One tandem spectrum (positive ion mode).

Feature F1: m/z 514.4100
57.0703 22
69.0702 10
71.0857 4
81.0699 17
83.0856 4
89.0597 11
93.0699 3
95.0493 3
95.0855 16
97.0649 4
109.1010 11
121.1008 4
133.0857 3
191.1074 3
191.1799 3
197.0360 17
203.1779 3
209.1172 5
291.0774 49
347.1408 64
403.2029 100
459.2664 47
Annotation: Composition C29H56NO6+; not identified further. This scan alone may not settle the call. Some main peaks are unassigned, so the spectrum may be mixed. Retention 5.5 min.

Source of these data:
Organism or sample type: Homo sapiens
Acquired on: Q Exactive
Study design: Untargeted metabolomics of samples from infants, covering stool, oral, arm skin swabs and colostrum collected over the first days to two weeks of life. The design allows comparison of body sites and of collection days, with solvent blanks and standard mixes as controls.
Sample: material: arm skin swab; time: day 7; extract: ethanol-water (9:1); method: C18 reverse phase, positive ESI, Q Exactive
